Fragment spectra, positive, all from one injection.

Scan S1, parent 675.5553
strong (>30%): 357.2776 [C24H37O2+]
medium (5-30%): 177.1299 187.1416 203.1763 221.1501 307.2611 [C20H35O2+] 313.2704 [C19H37O3+] 321.2615 [C17H37O5+] 339.2644 [C24H35O+] 358.2831 375.2836 535.4774 639.5314 [C42H71O4+ (2 H2O lost)] 672.5250 672.5682 673.4867 673.5375
weak (<5%): 175.1443
Interpretation: Tentative composition C42H75O6+. Elutes at 12.5 min.

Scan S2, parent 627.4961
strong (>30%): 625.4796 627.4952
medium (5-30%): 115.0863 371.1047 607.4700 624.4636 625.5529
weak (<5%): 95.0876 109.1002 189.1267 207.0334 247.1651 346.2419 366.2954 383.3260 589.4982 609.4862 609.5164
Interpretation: Tentative composition C38H68NaO5+. Another ion of the same compound would help confirm this. Elutes at 12.5 min.

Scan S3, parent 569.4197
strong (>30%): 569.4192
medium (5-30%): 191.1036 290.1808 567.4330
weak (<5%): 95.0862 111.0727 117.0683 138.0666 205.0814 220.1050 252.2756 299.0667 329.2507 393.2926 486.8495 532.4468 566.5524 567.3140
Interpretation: Fragments with one fitting formula: 95.0862 C7H11+. Elutes at 12.5 min.

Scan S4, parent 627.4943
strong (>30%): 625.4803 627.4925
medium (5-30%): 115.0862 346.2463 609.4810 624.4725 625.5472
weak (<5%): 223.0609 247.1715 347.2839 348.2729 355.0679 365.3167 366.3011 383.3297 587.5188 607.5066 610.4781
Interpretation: Tentative composition C38H68NaO5+. Another ion of the same compound would help confirm this. Elutes at 12.5 min.

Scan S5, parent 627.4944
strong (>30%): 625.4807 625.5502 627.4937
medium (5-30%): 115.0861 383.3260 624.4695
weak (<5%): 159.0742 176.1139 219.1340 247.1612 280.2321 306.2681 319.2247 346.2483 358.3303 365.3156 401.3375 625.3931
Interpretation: Tentative composition C38H68NaO5+. Another ion of the same compound would help confirm this. Elutes at 12.6 min.

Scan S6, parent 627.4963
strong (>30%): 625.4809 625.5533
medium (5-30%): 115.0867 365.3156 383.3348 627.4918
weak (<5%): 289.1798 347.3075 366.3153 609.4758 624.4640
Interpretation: Tentative composition C38H68NaO5+. Another ion of the same compound would help confirm this. Elutes at 12.6 min.

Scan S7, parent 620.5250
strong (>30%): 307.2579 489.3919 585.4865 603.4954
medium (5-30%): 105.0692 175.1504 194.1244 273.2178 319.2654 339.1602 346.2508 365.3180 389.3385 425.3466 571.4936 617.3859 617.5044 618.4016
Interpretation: Tentative composition C38H70NO5+. Elutes at 12.6 min.

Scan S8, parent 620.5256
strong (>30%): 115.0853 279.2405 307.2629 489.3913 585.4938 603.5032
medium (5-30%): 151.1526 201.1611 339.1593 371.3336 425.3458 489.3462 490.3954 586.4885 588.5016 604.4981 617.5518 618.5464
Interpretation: Tentative composition C38H70NO5+. A better scan would help confirm this. Elutes at 12.6 min.

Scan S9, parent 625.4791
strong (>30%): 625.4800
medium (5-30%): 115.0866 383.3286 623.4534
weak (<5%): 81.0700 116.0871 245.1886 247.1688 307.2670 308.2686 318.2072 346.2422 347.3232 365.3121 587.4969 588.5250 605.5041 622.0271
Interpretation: Tentative composition C38H66NaO5+. Another ion of the same compound would help confirm this. Elutes at 12.6 min.

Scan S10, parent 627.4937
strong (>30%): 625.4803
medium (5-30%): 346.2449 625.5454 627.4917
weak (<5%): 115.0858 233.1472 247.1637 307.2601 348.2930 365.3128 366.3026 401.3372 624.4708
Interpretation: Tentative composition C38H68NaO5+. Another ion of the same compound would help confirm this. Elutes at 12.6 min.

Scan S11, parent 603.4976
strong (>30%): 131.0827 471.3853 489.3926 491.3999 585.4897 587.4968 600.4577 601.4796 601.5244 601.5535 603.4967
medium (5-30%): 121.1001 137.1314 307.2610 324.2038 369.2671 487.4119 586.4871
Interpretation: Tentative composition C38H67O5+. Elutes at 12.6 min.

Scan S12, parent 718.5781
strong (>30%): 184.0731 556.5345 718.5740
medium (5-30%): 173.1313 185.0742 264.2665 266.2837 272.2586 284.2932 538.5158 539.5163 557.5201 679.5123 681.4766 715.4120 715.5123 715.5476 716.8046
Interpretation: Mass differences fit C6H12O6 to 538.5158. Fragments with one fitting formula: 173.1313 C13H17+. Elutes at 12.6 min.

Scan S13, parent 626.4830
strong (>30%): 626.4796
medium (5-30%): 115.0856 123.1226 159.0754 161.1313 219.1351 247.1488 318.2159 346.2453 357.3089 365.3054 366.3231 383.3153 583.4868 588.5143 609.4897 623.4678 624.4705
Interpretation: Fragments with one fitting formula: 161.1313 C12H17+, 115.0856 C5H11N2O+. Elutes at 12.6 min.

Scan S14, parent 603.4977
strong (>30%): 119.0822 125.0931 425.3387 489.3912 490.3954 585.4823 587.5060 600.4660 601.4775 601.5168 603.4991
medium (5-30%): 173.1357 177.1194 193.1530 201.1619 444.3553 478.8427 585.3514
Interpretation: Tentative composition C38H67O5+. Elutes at 12.6 min.

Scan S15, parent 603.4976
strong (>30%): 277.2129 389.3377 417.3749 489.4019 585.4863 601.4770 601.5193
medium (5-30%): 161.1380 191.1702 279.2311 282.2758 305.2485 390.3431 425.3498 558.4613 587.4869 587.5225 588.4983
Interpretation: Mass differences fit H2O to 585.4863. Fragments with one fitting formula: 161.1380 C6H17N4O+. Elutes at 12.7 min.

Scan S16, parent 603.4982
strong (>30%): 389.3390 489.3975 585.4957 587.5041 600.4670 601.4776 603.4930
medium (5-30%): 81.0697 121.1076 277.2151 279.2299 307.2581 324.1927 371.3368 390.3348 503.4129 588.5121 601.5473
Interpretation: Tentative composition C38H67O5+. A better scan would help confirm this. Elutes at 12.7 min.

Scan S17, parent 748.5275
strong (>30%): 184.0723 [C5H15NO4P+]
medium (5-30%): 95.0863 119.0866 146.9812 185.0756 308.2905 361.2724 [C23H37O3+] 362.2692 [C22H36NO3+] 388.2613 605.5514 607.5149 693.4446 745.5482 745.6054 746.5018 746.5855 748.5276 [C43H75NO7P+ precursor]
weak (<5%): 175.1487
Interpretation: Tentative composition C43H75NO7P+. Class: Glycerophospholipids. Elutes at 12.7 min.

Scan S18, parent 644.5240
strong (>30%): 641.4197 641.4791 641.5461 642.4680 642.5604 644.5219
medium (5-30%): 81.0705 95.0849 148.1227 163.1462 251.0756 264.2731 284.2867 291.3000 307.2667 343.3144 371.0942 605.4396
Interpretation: Tentative composition C40H70NO5+. Another ion of the same compound would help confirm this. Some main peaks are unassigned, so the spectrum may be mixed. Elutes at 12.7 min.

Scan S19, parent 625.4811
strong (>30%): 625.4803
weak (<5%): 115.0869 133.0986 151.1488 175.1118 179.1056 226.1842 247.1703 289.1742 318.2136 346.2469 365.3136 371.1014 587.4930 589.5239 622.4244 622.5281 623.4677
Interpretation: Tentative composition C38H66NaO5+. Another ion of the same compound would help confirm this. Elutes at 12.7 min.

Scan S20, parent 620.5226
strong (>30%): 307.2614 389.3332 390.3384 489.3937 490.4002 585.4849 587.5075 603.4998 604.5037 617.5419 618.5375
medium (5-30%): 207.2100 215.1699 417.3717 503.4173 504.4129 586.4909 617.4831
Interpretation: Tentative composition C38H70NO5+. Elutes at 12.7 min.

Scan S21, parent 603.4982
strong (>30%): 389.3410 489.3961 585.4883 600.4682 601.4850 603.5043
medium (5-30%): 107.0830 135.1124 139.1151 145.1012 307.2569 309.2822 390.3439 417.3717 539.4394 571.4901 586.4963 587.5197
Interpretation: Mass differences fit H2O to 585.4883. Fragments with one fitting formula: 145.1012 C11H13+. Elutes at 12.7 min.

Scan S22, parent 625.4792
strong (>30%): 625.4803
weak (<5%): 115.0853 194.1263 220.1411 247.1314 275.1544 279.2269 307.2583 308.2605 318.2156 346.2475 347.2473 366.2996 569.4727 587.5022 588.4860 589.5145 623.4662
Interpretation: Tentative composition C38H66NaO5+. Another ion of the same compound would help confirm this. Elutes at 12.7 min.

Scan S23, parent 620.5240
strong (>30%): 279.2294 [C18H31O2+] 307.2624 [C20H35O2+] 389.3421 [C26H45O2+] 417.3726 [C28H49O2+] 503.4119 585.4864 [C38H65O4+ (H2O + NH3 lost)] 586.4905 603.4986 [C38H67O5+ (NH3 lost)]
medium (5-30%): 81.0695 [C6H9+] 161.1338 489.3928 [C31H53O4+] 539.4470 [C36H59O3+ (C2H11NO2 lost)] 587.4963 604.5056 [C38H68O5+•] 605.5148 617.4471 617.5527 618.5489
Interpretation: Tentative composition C38H70NO5+. Elutes at 12.8 min.

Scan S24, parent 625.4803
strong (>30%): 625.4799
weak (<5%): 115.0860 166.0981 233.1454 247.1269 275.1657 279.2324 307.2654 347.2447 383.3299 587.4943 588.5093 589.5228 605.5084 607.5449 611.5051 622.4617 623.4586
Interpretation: Ion formula C38H66NaO5+; adduct and structure open. Another ion of the same compound would help confirm this. Elutes at 12.8 min.

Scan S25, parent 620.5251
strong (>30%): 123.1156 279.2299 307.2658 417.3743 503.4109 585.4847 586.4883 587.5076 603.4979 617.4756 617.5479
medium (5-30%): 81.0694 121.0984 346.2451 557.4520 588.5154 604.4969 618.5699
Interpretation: Tentative composition C38H70NO5+. Elutes at 12.8 min.

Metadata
Organism: Mus musculus
Instrument: maXis
This injection: strain: C57Bl/6; material: feces; method: reverse phase C18, ESI positive, maXis Impact HD; treatment: high-fat diet; health: NASH, obesity; genotype: wild type; time: 6 months; antibiotics: none; extract: ethanol-water (9:1)
Project: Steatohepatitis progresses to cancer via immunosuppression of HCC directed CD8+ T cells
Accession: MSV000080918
